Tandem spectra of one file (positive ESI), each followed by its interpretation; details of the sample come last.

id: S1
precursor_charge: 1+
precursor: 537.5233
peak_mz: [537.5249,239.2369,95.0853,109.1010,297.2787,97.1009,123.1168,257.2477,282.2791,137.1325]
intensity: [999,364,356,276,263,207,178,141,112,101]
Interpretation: Formula candidates: C35H69O3+ (score 0.79, explains 85%). Top candidate: [M+H]+ of C35H68O3. Under C35H69O3+: assigned ions: 297.2787 C19H37O2+, 257.2477 C16H33O2+, 239.2369 C16H31O+, 137.1325 C10H17+, 123.1168 C9H15+, 109.1010 C8H13+, 97.1009 C7H13+, 95.0853 C7H11+. Retention time: 63.3 min.

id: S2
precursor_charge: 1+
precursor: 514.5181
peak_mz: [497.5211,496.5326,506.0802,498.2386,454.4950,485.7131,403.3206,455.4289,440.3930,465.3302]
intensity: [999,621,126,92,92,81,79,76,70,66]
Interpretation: Tentative composition C32H68NO3+. A better scan would help confirm this. Retention time: 63.8 min.

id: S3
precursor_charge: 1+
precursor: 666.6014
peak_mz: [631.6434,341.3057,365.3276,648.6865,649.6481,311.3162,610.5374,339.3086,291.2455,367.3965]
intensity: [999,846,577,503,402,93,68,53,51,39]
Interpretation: Tentative composition C41H80NO5+. Much of the strong signal is not assigned to this ion. Retention time: 63.9 min.

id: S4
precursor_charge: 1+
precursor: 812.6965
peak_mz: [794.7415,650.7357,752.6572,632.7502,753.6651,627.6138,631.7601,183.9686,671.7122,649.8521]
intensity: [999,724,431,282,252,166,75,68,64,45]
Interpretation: The ion is C48H94NO8+. A better scan would help confirm this. Retention time: 63.5 min.

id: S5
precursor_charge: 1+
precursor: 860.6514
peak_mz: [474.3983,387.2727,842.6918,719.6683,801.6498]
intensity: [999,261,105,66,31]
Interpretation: The ion is C51H91NO7P+. A better scan would help confirm this. Retention time: 63.7 min.
Fragment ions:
- 719.6683 C50H87O2+

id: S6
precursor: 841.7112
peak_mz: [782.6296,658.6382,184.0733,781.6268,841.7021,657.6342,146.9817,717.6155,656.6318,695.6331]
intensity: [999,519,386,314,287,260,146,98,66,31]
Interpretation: Tentative composition C49H98N2O6P+. A better scan would help confirm this. Retention time: 64.7 min.

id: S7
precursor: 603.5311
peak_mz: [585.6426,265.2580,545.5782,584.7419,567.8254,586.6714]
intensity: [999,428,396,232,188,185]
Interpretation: Likely inorganic or metal-containing ion. Retention time: 63.6 min.

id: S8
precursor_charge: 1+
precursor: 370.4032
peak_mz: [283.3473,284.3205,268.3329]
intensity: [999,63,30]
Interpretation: The ion is C24H52NO+. A better scan would help confirm this. Much of the strong signal is not assigned to this ion. Retention time: 63.9 min.

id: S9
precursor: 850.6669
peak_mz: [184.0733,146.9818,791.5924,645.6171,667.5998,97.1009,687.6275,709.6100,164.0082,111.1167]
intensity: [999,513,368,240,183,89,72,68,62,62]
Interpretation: Mass differences fit C3H9N to 791.5924. Small ions: 111.1167 C8H15+, 97.1009 C7H13+. Retention time: 64.7 min.

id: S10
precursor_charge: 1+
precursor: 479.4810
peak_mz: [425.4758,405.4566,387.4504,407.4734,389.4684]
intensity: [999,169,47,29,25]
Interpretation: Tentative composition C32H63O2+. A better scan would help confirm this. Retention time: 63.7 min.

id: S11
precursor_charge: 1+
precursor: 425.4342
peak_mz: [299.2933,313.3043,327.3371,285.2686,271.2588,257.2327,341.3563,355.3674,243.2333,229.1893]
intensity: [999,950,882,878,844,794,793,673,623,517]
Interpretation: Tentative composition C28H57O2+. Much of the strong signal is not assigned to this ion. Retention time: 63.7 min.

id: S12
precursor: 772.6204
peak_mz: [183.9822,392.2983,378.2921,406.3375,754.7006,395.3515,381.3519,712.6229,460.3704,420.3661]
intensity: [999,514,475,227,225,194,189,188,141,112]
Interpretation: Tentative composition C44H87NO7P+. Retention time: 64.0 min.

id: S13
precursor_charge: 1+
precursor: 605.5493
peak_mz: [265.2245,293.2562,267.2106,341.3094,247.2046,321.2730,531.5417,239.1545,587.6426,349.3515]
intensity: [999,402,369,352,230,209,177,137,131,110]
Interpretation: The ion is C39H73O4+. A better scan would help confirm this. Retention time: 63.4 min.

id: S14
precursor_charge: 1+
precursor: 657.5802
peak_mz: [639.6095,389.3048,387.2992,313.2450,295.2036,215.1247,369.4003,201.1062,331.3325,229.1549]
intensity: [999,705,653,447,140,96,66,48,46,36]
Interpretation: Tentative composition C43H77O4+. Much of the strong signal is not assigned to this ion. Retention time: 64.1 min.

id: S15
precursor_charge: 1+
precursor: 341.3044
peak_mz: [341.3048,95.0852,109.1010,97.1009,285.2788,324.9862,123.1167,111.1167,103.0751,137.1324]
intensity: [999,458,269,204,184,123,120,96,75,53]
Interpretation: A weak lead: MG 18:0, C21H42O4, [M+H-H2O]+. Retention time: 63.6 min.
Fragment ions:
- 95.0852 C7H11+
- 97.1009 C7H13+
- 103.0751 C5H11O2+
- 109.1010 C8H13+
- 111.1167 C8H15+
- 123.1167 C9H15+
- 137.1324 C10H17+
- 285.2788 C18H37O2+ (loss of C3H4O)
- 341.3048 C21H41O3+ (precursor)

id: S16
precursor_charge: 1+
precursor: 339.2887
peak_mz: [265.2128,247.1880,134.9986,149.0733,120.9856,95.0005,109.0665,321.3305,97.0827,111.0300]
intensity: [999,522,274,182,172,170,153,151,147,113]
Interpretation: Tentative composition C21H39O3+. A better scan would help confirm this. Much of the strong signal is not assigned to this ion. Retention time: 63.4 min.

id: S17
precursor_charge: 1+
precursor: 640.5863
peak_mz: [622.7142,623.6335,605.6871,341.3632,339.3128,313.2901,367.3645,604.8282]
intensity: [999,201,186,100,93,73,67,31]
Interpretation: Tentative composition C39H78NO5+. Much of the strong signal is not assigned to this ion. Retention time: 63.4 min.

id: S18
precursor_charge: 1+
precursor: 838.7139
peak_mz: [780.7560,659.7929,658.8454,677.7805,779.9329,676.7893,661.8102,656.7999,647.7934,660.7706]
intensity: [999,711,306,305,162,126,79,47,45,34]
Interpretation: The ion is C50H96NO8+. A better scan would help confirm this. Much of the strong signal is not assigned to this ion. Retention time: 64.5 min.

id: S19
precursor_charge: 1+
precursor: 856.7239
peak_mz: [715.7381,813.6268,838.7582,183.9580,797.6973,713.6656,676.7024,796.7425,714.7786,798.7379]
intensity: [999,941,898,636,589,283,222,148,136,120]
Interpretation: Tentative composition C50H98NO9+. A better scan would help confirm this. Much of the strong signal is not assigned to this ion. Retention time: 64.4 min.

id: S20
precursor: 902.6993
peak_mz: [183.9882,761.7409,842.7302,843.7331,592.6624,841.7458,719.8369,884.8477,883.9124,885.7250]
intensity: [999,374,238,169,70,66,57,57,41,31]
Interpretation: Tentative composition C52H98NNaO7P+. This ion alone may not settle the call. Retention time: 64.0 min.

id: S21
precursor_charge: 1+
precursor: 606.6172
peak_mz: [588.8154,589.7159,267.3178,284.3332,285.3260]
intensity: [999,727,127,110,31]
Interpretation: The ion is C40H80NO2+. A better scan would help confirm this. Much of the strong signal is not assigned to this ion. Retention time: 64.1 min.

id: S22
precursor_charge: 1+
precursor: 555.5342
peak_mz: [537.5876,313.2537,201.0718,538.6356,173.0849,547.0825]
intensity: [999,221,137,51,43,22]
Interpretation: Tentative composition C35H71O4+. A better scan would help confirm this. Much of the strong signal is not assigned to this ion. Retention time: 63.3 min.

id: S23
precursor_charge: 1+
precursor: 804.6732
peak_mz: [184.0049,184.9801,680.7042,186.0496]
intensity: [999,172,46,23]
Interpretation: Tentative composition C46H93NO7P+. What was isolated is the M+2 isotope of that ion. Retention time: 64.6 min.

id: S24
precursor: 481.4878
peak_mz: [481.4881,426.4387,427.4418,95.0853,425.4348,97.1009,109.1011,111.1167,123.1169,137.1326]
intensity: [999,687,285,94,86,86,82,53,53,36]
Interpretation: Small ions: 137.1326 C10H17+, 123.1169 C9H15+, 111.1167 C8H15+, 109.1011 C8H13+, 97.1009 C7H13+, 95.0853 C7H11+. Retention time: 63.8 min.

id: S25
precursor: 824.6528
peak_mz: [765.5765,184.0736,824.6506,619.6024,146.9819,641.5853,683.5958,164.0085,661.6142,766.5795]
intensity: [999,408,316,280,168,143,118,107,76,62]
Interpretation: A weak lead: PC O-38:1, C46H92NO7P, [M+Na]+. Retention time: 64.4 min.
Fragment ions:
- 146.9819 C2H5NaO4P+
- 164.0085 C2H8NNaO4P+
- 619.6024 C41H79O3+
- 661.6142 C43H81O4+
- 765.5765 C43H83NaO7P+ (loss of C3H9N)
- 824.6506 C46H92NNaO7P+ (precursor)

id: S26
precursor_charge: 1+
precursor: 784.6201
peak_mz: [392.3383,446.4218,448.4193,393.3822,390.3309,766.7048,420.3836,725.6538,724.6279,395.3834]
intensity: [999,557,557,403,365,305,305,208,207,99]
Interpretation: The ion is C45H87NO7P+. A better scan would help confirm this. Retention time: 64.0 min.

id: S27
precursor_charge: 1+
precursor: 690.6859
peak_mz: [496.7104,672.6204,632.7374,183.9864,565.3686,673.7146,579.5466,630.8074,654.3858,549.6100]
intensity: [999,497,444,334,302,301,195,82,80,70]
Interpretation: Likely inorganic or metal-containing ion. Retention time: 64.1 min.

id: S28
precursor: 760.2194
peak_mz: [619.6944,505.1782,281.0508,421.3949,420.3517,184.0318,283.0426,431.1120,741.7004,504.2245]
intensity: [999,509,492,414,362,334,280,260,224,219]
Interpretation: Likely siloxane background ion. A better scan would help confirm this. Retention time: 63.5 min.

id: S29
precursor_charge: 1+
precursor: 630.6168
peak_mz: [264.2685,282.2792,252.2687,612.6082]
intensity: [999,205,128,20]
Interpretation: A weak lead: Cer 42:2;O2, C42H81NO3, [M+H-H2O]+. Retention time: 63.7 min.
Fragment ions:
- 252.2687 C17H34N+
- 264.2685 C18H34N+
- 282.2792 C18H36NO+

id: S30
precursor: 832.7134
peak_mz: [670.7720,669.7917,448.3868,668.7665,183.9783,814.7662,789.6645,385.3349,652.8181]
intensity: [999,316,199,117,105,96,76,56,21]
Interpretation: Tentative composition C48H96NO9+. What was isolated is the M+2 isotope of that ion. Retention time: 63.4 min.

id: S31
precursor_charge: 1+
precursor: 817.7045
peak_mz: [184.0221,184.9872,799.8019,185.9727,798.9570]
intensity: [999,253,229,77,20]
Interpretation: Tentative composition C47H96N2O6P+. What was isolated is the M+2 isotope of that ion. Retention time: 63.9 min.

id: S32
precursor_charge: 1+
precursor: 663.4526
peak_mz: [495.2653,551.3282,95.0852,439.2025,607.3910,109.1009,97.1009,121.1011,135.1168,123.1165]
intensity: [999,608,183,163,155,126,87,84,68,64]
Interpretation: Likely Tris(2,4-di-tert-butylphenyl)phosphate, CC(C)(C)c1ccc(OP(=O)(Oc2ccc(C(C)(C)C)cc2C(C)(C)C)Oc2ccc(C(C)(C)C)cc2C(C)(C)C)c(C(C)(C)C)c1 or a close isomer (C42H63O4P, [M+H]+). Likely class: Organic phosphoric acids and derivatives. Retention time: 64.2 min.
Fragment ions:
- 95.0852 C7H11+
- 97.1009 C7H13+
- 109.1009 C8H13+
- 121.1011 C9H13+
- 123.1165 C9H15+
- 135.1168 C10H15+
- 439.2025 C26H32O4P+
- 495.2653 C30H40O4P+
- 551.3282 C34H48O4P+
- 607.3910 C38H56O4P+ (loss of C4H8)
Chance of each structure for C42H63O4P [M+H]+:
- Tris(2,4-di-tert-butylphenyl)phosphate, CC(C)(C)c1ccc(OP(=O)(Oc2ccc(C(C)(C)C)cc2C(C)(C)C)Oc2ccc(C(C)(C)C)cc2C(C)(C)C)c(C(C)(C)C)c1, p=0.38
- tris(3,5-ditert-butylphenyl) phosphate, CC(C)(C)c1cc(OP(=O)(Oc2cc(C(C)(C)C)cc(C(C)(C)C)c2)Oc2cc(C(C)(C)C)cc(C(C)(C)C)c2)cc(C(C)(C)C)c1, p=0.04
- other, p=0.58

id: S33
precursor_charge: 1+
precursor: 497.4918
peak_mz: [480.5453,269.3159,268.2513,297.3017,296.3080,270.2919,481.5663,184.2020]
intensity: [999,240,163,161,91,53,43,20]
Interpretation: Tentative composition C32H65O3+. A better scan would help confirm this. Much of the strong signal is not assigned to this ion. Retention time: 63.8 min.

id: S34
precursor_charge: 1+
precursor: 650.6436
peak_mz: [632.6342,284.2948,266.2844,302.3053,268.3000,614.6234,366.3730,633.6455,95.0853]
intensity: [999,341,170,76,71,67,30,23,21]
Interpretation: A weak lead: Cer 42:1;O2, C42H83NO3, [M+H]+. Retention time: 64.3 min.
Fragment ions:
- 266.2844 C18H36N+
- 268.3000 C18H38N+
- 284.2948 C18H38NO+
- 302.3053 C18H40NO2+
- 614.6234 C42H80NO+ (loss of 2 H2O)
- 632.6342 C42H82NO2+ (loss of H2O)

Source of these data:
Organism: Homo sapiens
Instrument: LTQ Orbitrap Velos
Run details: treatment: mock infection; method: lipidomics, positive mode; time: 24 hours; material: Calu-3 2B4 cells
Data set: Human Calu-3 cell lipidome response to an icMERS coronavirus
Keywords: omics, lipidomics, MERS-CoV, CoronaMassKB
